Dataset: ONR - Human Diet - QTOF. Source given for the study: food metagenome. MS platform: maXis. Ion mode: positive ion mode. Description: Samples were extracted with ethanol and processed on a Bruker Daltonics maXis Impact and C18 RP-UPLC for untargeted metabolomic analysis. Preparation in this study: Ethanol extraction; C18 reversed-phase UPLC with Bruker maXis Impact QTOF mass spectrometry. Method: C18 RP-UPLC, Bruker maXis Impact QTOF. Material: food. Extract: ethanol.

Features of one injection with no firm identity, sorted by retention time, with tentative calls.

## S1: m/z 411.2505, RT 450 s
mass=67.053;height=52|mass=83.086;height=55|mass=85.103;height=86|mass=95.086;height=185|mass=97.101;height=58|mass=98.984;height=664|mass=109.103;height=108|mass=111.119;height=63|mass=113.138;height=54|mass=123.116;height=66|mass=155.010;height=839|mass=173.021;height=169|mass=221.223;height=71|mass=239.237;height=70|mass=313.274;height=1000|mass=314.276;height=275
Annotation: Probably LPA 16:0, C19H39O7P, as [M+H]+.
Annotated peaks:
m/z 83.086 C6H11+
m/z 95.086 C7H11+
m/z 97.101 C7H13+
m/z 98.984 H4O4P+
m/z 155.010 C3H8O5P+
m/z 173.021 C3H10O6P+
m/z 239.237 C16H31O+
m/z 313.274 C19H37O3+ loss of H3PO4

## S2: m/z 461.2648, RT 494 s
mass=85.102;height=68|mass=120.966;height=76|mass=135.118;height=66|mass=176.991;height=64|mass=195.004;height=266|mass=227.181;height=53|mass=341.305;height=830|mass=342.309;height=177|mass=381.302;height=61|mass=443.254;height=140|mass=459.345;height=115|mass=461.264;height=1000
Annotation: Neutral losses: H2O to 443.254. By mass alone: 85.102 C6H13+.

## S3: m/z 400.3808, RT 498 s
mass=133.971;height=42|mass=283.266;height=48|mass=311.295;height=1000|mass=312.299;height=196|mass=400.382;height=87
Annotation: Tentative composition C24H50NO3+.
Annotated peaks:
m/z 311.295 C20H39O2+ loss of C4H11NO
m/z 400.382 precursor
Chance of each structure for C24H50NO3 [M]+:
0.45 2-hydroxyethyl-dimethyl-(2-octadecanoyloxyethyl)azanium, CCCCCCCCCCCCCCCCCC(=O)OCC[N+](C)(C)CCO
0.55 not listed

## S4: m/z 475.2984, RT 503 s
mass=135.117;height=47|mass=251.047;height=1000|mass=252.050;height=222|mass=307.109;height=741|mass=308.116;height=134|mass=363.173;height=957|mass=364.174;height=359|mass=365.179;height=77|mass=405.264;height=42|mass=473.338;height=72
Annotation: C28H44O4P+; most likely C28H43O4P as [M+H]+. No structure assigned.
Annotated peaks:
m/z 135.117 C10H15+
m/z 251.047 C12H12O4P+
m/z 307.109 C16H20O4P+
m/z 363.173 C20H28O4P+
Chance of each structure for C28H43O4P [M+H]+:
0.30 bis(2,4-ditert-butylphenyl) hydrogen phosphate, CC(C)(C)c1ccc(OP(=O)(O)Oc2ccc(C(C)(C)C)cc2C(C)(C)C)c(C(C)(C)C)c1
0.07 bis(2,6-ditert-butylphenyl) hydrogen phosphate, CC(C)(C)c1cccc(C(C)(C)C)c1OP(=O)(O)Oc1c(C(C)(C)C)cccc1C(C)(C)C
0.04 CC(C)(C)CC(C)(C)c1ccc(OP(=O)(O)Oc2ccc(C(C)(C)CC(C)(C)C)cc2)cc1
0.03 bis(3,5-ditert-butylphenyl) hydrogen phosphate, CC(C)(C)c1cc(OP(=O)(O)Oc2cc(C(C)(C)C)cc(C(C)(C)C)c2)cc(C(C)(C)C)c1
0.56 not listed

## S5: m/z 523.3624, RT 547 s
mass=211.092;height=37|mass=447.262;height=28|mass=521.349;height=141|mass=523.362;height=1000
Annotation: Tentative composition C28H52NaO7+. A better scan would help confirm this.

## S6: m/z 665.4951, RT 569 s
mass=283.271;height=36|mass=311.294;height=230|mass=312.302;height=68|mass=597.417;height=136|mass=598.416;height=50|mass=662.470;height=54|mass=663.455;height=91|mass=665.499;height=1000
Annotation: Tentative composition C37H70NaO8+. A better scan would help confirm this.

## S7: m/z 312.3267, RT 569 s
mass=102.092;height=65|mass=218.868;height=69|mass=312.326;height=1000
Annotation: Composition C20H42NO+; not identified further. A better scan would help confirm this.

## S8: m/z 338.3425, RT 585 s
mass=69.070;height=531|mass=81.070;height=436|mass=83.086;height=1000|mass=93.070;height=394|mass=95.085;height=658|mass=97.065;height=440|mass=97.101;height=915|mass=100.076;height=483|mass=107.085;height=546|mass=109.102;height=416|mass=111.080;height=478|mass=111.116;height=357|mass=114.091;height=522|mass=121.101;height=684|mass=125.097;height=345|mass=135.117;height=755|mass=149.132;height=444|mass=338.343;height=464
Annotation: C22H44NO+; most likely C22H43NO as [M+H]+. No structure assigned. Likely class: Fatty Acyls.
Annotated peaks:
m/z 69.070 C5H9+
m/z 81.070 C6H9+
m/z 83.086 C6H11+
m/z 93.070 C7H9+
m/z 95.085 C7H11+
m/z 97.065 C6H9O+
m/z 97.101 C7H13+
m/z 100.076 C5H10NO+
m/z 107.085 C8H11+
m/z 109.102 C8H13+
m/z 111.080 C7H11O+
m/z 111.116 C8H15+
m/z 114.091 C6H12NO+
m/z 121.101 C9H13+
m/z 125.097 C8H13O+
m/z 135.117 C10H15+
m/z 149.132 C11H17+
m/z 338.343 precursor

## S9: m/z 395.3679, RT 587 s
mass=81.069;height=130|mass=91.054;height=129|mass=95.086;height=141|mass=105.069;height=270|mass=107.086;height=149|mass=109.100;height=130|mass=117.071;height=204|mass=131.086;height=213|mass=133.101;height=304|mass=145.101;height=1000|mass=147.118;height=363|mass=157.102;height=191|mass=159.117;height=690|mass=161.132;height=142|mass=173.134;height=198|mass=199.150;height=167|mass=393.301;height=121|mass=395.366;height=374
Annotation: Tentative composition C29H47+. Likely class: Steroids and steroid derivatives.
Annotated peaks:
m/z 91.054 C7H7+
m/z 95.086 C7H11+
m/z 105.069 C8H9+
m/z 107.086 C8H11+
m/z 109.100 C8H13+
m/z 117.071 C9H9+
m/z 131.086 C10H11+
m/z 133.101 C10H13+
m/z 145.101 C11H13+
m/z 147.118 C11H15+
m/z 157.102 C12H13+
m/z 159.117 C12H15+
m/z 161.132 C12H17+
m/z 395.366 precursor
Chance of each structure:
0.19 Ikshusterol, CCC(CCC(C)C1CCC2C3C(O)C=C4CC(O)CCC4(C)C3CCC12C)C(C)C as [M+H-2H2O]+
0.04 Stigmast-4-ene-3,6-diol, CCC(CCC(C)C1CCC2C3CC(O)C4=CC(O)CCC4(C)C3CCC12C)C(C)C as [M+H-2H2O]+
0.04 CCC(CCC(C)C1CCC2C3C=CC4=CC=CCC4(C)C3CCC12C)C(C)C as [M+H]+
0.73 not listed

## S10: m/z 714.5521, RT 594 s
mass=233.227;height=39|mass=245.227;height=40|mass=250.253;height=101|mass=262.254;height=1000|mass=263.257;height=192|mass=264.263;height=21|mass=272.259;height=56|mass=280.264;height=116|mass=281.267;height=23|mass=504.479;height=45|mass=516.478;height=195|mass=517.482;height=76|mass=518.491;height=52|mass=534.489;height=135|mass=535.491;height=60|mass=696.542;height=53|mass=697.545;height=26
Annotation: Tentatively the lipid HexCer 34:2;O3 (C40H75NO9, [M+H]+).
Annotated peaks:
m/z 250.253 C17H32N+
m/z 262.254 C18H32N+
m/z 272.259 C16H34NO2+
m/z 280.264 C18H34NO+
m/z 504.479 C33H62NO2+
m/z 516.478 C34H62NO2+
m/z 518.491 C34H64NO2+
m/z 534.489 C34H64NO3+
m/z 696.542 C40H74NO8+ loss of H2O

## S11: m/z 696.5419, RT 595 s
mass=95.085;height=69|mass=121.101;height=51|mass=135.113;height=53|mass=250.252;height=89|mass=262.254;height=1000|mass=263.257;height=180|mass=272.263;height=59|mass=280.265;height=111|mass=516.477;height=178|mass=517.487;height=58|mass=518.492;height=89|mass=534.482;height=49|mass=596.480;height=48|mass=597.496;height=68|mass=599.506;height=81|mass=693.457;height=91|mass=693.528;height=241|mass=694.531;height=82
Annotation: Tentatively the lipid HexCer 34:3;O2 (C40H73NO8, [M+H]+).
Annotated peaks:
m/z 95.085 C7H11+
m/z 121.101 C9H13+
m/z 250.252 C17H32N+
m/z 262.254 C18H32N+
m/z 516.477 C34H62NO2+
m/z 518.492 C34H64NO2+

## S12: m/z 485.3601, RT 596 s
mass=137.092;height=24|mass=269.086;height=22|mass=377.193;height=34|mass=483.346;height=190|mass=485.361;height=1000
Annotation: Tentative composition C29H50NaO4+.

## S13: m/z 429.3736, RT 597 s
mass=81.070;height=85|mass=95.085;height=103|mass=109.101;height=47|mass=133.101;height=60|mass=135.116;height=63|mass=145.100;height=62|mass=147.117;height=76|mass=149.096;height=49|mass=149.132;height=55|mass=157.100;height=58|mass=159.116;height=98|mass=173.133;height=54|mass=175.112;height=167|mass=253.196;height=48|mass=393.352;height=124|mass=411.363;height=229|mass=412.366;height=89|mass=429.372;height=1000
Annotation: [M+H]+ of C29H48O2; a weak lead is CCC(CCC(C)C1CCC2C3C(=O)C=C4CC(O)CCC4(C)C3CCC12C)C(C)C or something close to it.
Annotated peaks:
m/z 81.070 C6H9+
m/z 95.085 C7H11+
m/z 109.101 C8H13+
m/z 133.101 C10H13+
m/z 135.116 C10H15+
m/z 145.100 C11H13+
m/z 147.117 C11H15+
m/z 149.096 C10H13O+
m/z 149.132 C11H17+
m/z 157.100 C12H13+
m/z 159.116 C12H15+
m/z 173.133 C13H17+
m/z 175.112 C12H15O+
m/z 393.352 C29H45+ loss of 2 H2O
m/z 411.363 C29H47O+ loss of H2O
m/z 429.372 precursor
Chance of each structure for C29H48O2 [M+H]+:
0.24 CCC(CCC(C)C1CCC2C3C(=O)C=C4CC(O)CCC4(C)C3CCC12C)C(C)C
0.10 6alpha-hydroxystigmast-4-en-3-one, CCC(CCC(C)C1CCC2C3CC(O)C4=CC(=O)CCC4(C)C3CCC12C)C(C)C
0.05 CCC(CCC(C)C1CCC2C3C(C=O)=C4CC(O)CCC4(C)C3CCC12C)C(C)C
0.61 not listed

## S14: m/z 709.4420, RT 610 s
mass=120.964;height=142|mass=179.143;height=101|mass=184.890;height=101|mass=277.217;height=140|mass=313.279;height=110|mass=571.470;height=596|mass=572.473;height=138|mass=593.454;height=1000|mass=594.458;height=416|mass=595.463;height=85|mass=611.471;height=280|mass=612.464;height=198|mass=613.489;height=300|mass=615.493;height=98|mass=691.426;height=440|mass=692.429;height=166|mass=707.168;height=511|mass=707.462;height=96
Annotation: Not annotated.

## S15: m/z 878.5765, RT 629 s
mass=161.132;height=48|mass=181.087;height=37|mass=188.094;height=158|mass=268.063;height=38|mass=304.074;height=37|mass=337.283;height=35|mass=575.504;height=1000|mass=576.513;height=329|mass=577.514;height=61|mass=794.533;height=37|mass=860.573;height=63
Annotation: [M+H]+ of C45H84NO13P; a weak lead is CCCCCC=CCC=CCCCCCCCC(=O)OC(COC(=O)CCCCCCCCCCCCCCC)COP(=O)(O)OCCNCC1(O)OCC(O)C(O)C1O or something close to it.
Annotated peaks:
m/z 161.132 C12H17+
m/z 575.504 C37H67O4+
m/z 576.513 C33H71NO4P+
Chance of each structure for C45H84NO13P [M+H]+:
0.59 CCCCCC=CCC=CCCCCCCCC(=O)OC(COC(=O)CCCCCCCCCCCCCCC)COP(=O)(O)OCCNCC1(O)OCC(O)C(O)C1O
0.41 not listed

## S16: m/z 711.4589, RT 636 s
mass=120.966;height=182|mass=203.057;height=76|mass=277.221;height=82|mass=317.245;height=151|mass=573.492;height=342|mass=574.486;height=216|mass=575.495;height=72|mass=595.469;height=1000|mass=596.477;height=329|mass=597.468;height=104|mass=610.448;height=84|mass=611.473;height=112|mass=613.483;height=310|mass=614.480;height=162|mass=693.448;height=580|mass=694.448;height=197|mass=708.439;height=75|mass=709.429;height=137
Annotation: Neutral losses: H2O to 693.448, H3PO4 to 613.483.

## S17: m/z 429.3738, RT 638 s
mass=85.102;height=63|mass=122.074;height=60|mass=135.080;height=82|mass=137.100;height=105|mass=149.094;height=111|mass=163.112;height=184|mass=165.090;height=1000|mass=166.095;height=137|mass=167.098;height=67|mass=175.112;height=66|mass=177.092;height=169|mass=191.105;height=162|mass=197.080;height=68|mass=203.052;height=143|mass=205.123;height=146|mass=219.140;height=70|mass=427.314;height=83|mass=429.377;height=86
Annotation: Composition C29H49O2+; not identified further. A better scan would help confirm this.
Annotated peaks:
m/z 135.080 C9H11O+
m/z 163.112 C11H15O+
m/z 165.090 C10H13O2+
m/z 175.112 C12H15O+
m/z 177.092 C11H13O2+
m/z 205.123 C13H17O2+
m/z 429.377 precursor

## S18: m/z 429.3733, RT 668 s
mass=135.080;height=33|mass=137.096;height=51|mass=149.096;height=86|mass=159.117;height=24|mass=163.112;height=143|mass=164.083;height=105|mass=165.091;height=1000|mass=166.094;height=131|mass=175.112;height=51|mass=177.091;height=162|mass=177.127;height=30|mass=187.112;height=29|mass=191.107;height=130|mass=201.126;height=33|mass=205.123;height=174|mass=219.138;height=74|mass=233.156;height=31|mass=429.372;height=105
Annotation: C29H49O2+; most likely C29H48O2 as [M+H]+. No structure assigned.
Annotated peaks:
m/z 137.096 C9H13O+
m/z 149.096 C10H13O+
m/z 163.112 C11H15O+
m/z 164.083 C10H12O2+•
m/z 165.091 C10H13O2+
m/z 175.112 C12H15O+
m/z 177.091 C11H13O2+
m/z 191.107 C12H15O2+
m/z 205.123 C13H17O2+
m/z 219.138 C14H19O2+
m/z 429.372 precursor
Chance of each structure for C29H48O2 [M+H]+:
0.30 C=C(C)CCCC(C)CCCC(C)CCCC1(C)CCc2c(C)c(O)c(C)c(C)c2O1
0.03 C=C(C)C(CCC(C)CCCC(C)C)CCC1(C)CCc2c(C)c(O)c(C)c(C)c2O1
0.67 not listed

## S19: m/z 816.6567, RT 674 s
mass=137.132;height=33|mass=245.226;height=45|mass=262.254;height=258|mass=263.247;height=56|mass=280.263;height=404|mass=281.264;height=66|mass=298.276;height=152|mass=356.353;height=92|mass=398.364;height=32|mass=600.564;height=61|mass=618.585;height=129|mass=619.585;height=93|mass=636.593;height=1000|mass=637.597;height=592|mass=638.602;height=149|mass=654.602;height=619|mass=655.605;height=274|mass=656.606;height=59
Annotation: Tentatively the lipid HexCer 40:1;O4 (C46H89NO10, [M+H]+).
Annotated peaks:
m/z 245.226 C18H29+
m/z 262.254 C18H32N+
m/z 280.263 C18H34NO+
m/z 356.353 C22H46NO2+
m/z 636.593 C40H78NO4+
m/z 654.602 C40H80NO5+

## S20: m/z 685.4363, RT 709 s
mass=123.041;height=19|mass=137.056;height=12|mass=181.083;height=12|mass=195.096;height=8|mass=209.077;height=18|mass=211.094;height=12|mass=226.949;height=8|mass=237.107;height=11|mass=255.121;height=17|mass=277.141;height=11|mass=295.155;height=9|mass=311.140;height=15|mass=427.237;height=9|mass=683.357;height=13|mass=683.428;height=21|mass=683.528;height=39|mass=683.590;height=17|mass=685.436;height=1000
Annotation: Composition C42H63NaO4P+; not identified further. This ion alone may not settle the call.

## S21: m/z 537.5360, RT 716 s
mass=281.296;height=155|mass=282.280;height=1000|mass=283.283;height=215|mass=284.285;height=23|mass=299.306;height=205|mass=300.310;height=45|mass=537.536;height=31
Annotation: [M+H]+ of C34H68N2O2; a weak lead is N-[2-(hexadecanoylamino)ethyl]hexadecanamide, CCCCCCCCCCCCCCCC(=O)NCCNC(=O)CCCCCCCCCCCCCCC or something close to it.
Annotated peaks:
m/z 281.296 C18H37N2+
m/z 282.280 C18H36NO+
m/z 299.306 C18H39N2O+
m/z 537.536 precursor
Chance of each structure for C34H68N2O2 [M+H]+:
0.68 N-[2-(hexadecanoylamino)ethyl]hexadecanamide, CCCCCCCCCCCCCCCC(=O)NCCNC(=O)CCCCCCCCCCCCCCC
0.32 not listed

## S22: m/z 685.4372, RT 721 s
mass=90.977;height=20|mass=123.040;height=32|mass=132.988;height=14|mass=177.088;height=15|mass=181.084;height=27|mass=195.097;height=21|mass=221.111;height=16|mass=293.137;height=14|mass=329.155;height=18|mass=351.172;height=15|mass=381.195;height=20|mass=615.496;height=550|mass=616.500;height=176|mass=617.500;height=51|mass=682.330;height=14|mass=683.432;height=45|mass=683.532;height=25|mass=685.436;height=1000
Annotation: Composition C42H63NaO4P+; not identified further. This ion alone may not settle the call.

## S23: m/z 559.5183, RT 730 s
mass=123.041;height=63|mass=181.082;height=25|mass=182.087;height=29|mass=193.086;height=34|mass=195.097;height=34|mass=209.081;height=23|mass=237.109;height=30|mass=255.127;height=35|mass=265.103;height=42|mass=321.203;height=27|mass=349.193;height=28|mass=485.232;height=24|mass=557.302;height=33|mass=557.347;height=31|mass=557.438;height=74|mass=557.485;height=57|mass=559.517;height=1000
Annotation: Tentative composition C36H67N2O2+. A better scan would help confirm this.

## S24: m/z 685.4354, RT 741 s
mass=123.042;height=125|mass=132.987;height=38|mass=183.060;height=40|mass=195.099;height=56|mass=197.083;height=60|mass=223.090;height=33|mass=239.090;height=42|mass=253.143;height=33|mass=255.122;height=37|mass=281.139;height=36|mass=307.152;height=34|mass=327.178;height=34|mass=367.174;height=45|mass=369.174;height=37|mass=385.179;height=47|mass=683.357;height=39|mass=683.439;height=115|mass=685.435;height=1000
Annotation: Reads as siloxane background ion. A better scan would help confirm this.

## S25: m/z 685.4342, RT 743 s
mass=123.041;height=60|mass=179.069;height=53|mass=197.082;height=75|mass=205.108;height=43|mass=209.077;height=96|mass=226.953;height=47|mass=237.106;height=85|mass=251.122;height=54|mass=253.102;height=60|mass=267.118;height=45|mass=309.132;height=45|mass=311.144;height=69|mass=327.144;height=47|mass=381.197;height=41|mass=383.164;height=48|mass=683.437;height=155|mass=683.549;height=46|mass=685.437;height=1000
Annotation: Reads as siloxane background ion. A better scan would help confirm this.
